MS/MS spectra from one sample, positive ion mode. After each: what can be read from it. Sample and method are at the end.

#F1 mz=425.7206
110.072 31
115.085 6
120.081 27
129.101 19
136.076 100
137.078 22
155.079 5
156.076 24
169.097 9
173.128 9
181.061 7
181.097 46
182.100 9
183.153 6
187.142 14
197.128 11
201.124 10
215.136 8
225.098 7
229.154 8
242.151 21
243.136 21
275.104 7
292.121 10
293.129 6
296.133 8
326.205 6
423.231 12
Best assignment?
By mass alone: 120.081 C8H10N+. tR 3.2 min.

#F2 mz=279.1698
84.084 3
86.096 56 C5H12N+
87.098 5
93.042 4
94.053 3
95.057 3
103.053 19 C8H7+
107.050 7 C7H7O+
110.070 15
119.049 3
120.080 100 C8H10N+
121.085 12
130.066 3
136.090 4
149.059 4 C9H9O2+
Best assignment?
Tentatively H-Phe-Leu-OH, CC(C)CC(NC(=O)C(N)Cc1ccccc1)C(=O)O or a related isomer (C15H22N2O3, [M+H]+). Likely class: Carboxylic acids and derivatives. (p = 0.51). tR 3.3 min.

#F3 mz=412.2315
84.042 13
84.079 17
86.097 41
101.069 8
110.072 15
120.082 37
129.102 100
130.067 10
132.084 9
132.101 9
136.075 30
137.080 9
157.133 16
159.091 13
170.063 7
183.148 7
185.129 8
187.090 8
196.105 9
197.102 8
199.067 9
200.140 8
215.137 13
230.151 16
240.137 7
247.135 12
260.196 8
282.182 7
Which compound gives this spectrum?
By mass alone: 159.091 C10H11N2+, 86.097 C5H12N+, 84.079 C5H10N+. tR 3.3 min.

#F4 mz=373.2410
83.058 13
84.044 44 C4H6NO+
86.096 22 C5H12N+
98.058 5
101.068 6
102.053 5
110.072 12
113.072 13
118.063 6
120.079 10 C8H10N+
129.064 34 C5H9N2O2+
129.099 11
136.075 10 C8H10NO+
141.064 10
141.104 6
152.106 33 C9H14NO+
153.109 6
159.093 8
169.135 7
196.142 100
197.129 45 C10H17N2O2+
198.135 9
213.128 5 C15H17O+
214.154 16 C10H20N3O2+
215.152 6 C14H19N2+
225.096 6
225.121 5
355.234 5 C17H31N4O4+ loss of H2O
Identity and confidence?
The ion is C17H33N4O5+. (p = 1.00). tR 3.3 min.

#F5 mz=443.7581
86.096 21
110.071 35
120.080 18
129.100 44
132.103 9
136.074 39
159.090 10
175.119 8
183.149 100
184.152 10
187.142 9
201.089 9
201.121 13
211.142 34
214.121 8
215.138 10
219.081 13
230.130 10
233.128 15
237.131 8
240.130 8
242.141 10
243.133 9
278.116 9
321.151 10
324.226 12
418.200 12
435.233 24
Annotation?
By mass alone: 132.103 C6H14NO2+, 120.080 C8H10N+, 86.096 C5H12N+. tR 3.3 min.

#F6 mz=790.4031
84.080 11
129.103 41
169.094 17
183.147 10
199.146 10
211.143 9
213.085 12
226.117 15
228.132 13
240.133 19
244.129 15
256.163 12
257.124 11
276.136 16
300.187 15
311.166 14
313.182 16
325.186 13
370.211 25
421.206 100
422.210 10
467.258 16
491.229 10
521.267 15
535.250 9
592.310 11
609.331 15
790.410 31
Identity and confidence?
By mass alone: 84.080 C5H10N+. tR 3.4 min.

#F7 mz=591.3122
84.044 17 C4H6NO+
84.080 22 C5H10N+
86.096 19 C5H12N+
110.071 19 C5H8N3+
120.080 42 C8H10N+
129.102 100 C6H13N2O+
130.050 18 C5H8NO3+
141.101 41 C7H13N2O+
147.076 41 C5H11N2O3+
159.091 17 C10H11N2+
169.098 73 C8H13N2O2+
170.060 18 C11H8NO+
183.149 53 C10H19N2O+
211.142 92
213.087 17
217.083 19 C9H9N6O+
217.133 87 C13H17N2O+
226.119 19 C10H16N3O3+
234.107 76 C8H16N3O5+
235.112 21
240.135 60
245.127 48 C14H17N2O2+
332.161 39 C17H22N3O4+
358.212 15 C20H28N3O3+
405.215 38 C25H29N2O3+
445.242 17
478.232 44 C27H32N3O5+
591.315 30 C28H43N6O8+ precursor
Annotation?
Tentative composition C28H43N6O8+. (p = 0.59). tR 3.4 min.

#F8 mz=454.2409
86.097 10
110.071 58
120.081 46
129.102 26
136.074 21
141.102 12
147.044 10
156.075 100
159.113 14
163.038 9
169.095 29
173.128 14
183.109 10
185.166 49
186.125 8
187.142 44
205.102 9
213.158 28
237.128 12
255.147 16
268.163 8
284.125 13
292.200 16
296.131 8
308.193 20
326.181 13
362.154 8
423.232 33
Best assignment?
By mass alone: 120.081 C8H10N+, 86.097 C5H12N+. tR 3.4 min.

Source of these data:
Organism or sample type: Mus musculus
Instrument: maXis
Preparation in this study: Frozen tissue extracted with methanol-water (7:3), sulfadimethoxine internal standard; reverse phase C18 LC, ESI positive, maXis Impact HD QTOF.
Sample metadata: method: C18 reverse phase, ESI positive, maXis Impact HD; material: stomach; extract: methanol-water (7:3); background: antibiotic treated (ampicillin, vancomycin, neomycin, metronidazole); treatment: gavage of Glycocholic acid; health: healthy
Data set: Antibiotic Mice All Tissue
Tags: Antibiotics, Bile Acids, Mice tissue
Repository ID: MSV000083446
